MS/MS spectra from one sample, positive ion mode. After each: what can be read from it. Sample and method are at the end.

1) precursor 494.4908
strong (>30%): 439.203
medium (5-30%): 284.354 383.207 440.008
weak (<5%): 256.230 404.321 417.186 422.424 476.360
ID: Ion formula C32H64NO2+; adduct and structure open. This scan alone may not settle the call. Some main peaks are unassigned, so the spectrum may be mixed. tR 3720 s.

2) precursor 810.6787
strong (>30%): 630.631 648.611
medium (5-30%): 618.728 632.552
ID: Ion formula C48H92NO8+; adduct and structure open. This scan alone may not settle the call. tR 3786 s.

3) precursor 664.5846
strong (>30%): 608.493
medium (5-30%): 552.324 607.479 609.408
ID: Tentative composition C41H78NO5+. Some main peaks are unassigned, so the spectrum may be mixed. tR 3745 s.

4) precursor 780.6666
strong (>30%): 264.199 600.607 [C41H78NO+ (C6H12O6 lost)] 618.614 [C41H80NO2+ (C6H10O5 lost)]
medium (5-30%): 602.612 737.529
weak (<5%): 414.231 588.689
ID: Tentatively the lipid HexCer 41:1;O2 (C47H91NO8, [M+H-H2O]+). tR 3730 s.

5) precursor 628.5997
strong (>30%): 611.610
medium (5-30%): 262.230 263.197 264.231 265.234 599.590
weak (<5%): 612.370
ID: Ion formula C42H78NO2+; adduct and structure open. This scan alone may not settle the call. Some main peaks are unassigned, so the spectrum may be mixed. tR 3719 s.

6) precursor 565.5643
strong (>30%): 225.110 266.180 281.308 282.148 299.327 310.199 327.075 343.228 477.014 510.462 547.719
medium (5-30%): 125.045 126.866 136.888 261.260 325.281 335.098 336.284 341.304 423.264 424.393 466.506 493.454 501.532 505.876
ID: Ion formula C36H73N2O2+; adduct and structure open. This scan alone may not settle the call. tR 3737 s.

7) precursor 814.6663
strong (>30%): 184.073 [C5H15NO4P+]
medium (5-30%): 120.966 164.007 185.077 207.998 673.514 [C38H74O7P+ (C9H19N lost)]
weak (<5%): 114.023 116.975 209.002 217.147 236.846 264.894 412.885 472.482 493.186 523.931 602.075 606.583 [C39H76NO3+] 615.271 779.583
ID: Tentative composition C47H93NO7P+. tR 3710 s.

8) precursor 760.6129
strong (>30%): 184.002 391.308 [C24H41NO3+•] 392.291 [C20H43NO4P+] 393.269 394.288 619.625 742.639
medium (5-30%): 364.305 367.332 368.320 369.314 [C26H41O+] 370.391 390.274 [C20H41NO4P+]
weak (<5%): 365.282 366.248 371.424 421.414
ID: Likely formula C43H86NO7P ([M+H]+, ion C43H87NO7P+). This scan alone may not settle the call. tR 3740 s.

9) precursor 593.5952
strong (>30%): 310.310 [C20H40NO+] 327.336 [C20H43N2O+]
medium (5-30%): 309.326 [C20H41N2+]
ID: [M+H]+ of C38H76N2O2; probably CCCCCCCCCCCCCCCCCC(=O)NCCNC(=O)CCCCCCCCCCCCCCCCC or a near isomer. tR 3752 s.
Chance of each structure for C38H76N2O2 [M+H]+: 75% CCCCCCCCCCCCCCCCCC(=O)NCCNC(=O)CCCCCCCCCCCCCCCCC; 25% other

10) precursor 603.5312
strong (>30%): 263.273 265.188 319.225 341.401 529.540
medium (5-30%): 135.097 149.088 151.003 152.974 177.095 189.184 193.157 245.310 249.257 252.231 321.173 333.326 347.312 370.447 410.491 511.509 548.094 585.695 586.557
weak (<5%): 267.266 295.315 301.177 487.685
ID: Tentative composition C39H71O4+. tR 3707 s.

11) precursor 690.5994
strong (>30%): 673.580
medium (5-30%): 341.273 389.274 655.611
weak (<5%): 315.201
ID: Tentative composition C43H80NO5+. tR 3783 s.

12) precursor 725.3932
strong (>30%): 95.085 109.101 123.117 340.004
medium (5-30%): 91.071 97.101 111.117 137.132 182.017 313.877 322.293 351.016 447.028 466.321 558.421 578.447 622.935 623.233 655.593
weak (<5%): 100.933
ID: Fragments with one fitting formula: 137.132 C10H17+, 123.117 C9H15+, 111.117 C8H15+, 109.101 C8H13+, 97.101 C7H13+, 95.085 C7H11+. tR 3731 s.

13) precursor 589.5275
strong (>30%): 266.284 [C18H36N+]
medium (5-30%): 95.085 [C7H11+] 263.236 [C18H31O+] 267.287 340.358 [C22H46NO+]
weak (<5%): 151.034 192.128 203.760 437.485 441.065
ID: Tentative composition C37H69N2O3+. Another ion of the same compound would help confirm this. tR 3712 s.

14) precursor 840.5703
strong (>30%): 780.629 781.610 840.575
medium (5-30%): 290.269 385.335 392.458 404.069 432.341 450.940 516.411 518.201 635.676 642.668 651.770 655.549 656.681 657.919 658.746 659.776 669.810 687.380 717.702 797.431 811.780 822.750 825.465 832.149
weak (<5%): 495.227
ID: Tentative composition C46H83NO10P+. tR 3776 s.

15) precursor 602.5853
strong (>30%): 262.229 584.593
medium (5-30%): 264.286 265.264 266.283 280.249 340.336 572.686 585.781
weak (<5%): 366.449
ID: Ion formula C40H76NO2+; adduct and structure open. This scan alone may not settle the call. tR 3727 s.

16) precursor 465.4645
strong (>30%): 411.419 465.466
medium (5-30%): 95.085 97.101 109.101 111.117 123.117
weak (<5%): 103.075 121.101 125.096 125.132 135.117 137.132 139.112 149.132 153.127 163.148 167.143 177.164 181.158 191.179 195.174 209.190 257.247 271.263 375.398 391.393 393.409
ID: Formula candidates: C31H61O2+ 0.86. If C31H61O2+: peaks explained: 411.419 C27H55O2+, 393.409 C27H53O+, 391.393 C27H51O+, 375.398 C27H51+, 195.174 C13H23O+, 181.158 C12H21O+, 177.164 C13H21+, 167.143 C11H19O+, 163.148 C12H19+, 153.127 C10H17O+, 149.132 C11H17+, 139.112 C9H15O+, 137.132 C10H17+, 135.117 C10H15+, 125.132 C9H17+, 125.096 C8H13O+, 123.117 C9H15+, 121.101 C9H13+, 111.117 C8H15+, 109.101 C8H13+, 103.075 C5H11O2+, 97.101 C7H13+, 95.085 C7H11+. tR 3745 s.

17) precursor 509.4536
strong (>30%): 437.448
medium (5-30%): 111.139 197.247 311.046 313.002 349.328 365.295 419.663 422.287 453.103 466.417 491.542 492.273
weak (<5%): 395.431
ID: Tentative composition C32H61O4+. This scan alone may not settle the call. Some main peaks are unassigned, so the spectrum may be mixed. tR 3722 s.

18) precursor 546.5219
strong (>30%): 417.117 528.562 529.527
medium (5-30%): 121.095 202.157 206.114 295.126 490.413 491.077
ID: Ion formula C36H68NO2+; adduct and structure open. This scan alone may not settle the call. tR 3777 s.

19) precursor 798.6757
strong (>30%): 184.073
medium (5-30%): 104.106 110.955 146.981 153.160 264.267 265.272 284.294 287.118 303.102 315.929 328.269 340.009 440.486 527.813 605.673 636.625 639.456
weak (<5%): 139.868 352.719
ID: Neutral losses: C6H10O5 to 636.625. Fragments with one fitting formula: 104.106 C5H14NO+. tR 3750 s.

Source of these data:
Organism or sample type: Mus musculus
Mass spectrometer: LTQ Orbitrap Velos
This injection: time: 1 days; strain: C57BL/6J; treatment: mock (PBS); method: LC-MS/MS lipidomics, positive mode, C18 150 mm; extract: MPLEx chloroform/methanol, lipid phase; material: brain cortex
Data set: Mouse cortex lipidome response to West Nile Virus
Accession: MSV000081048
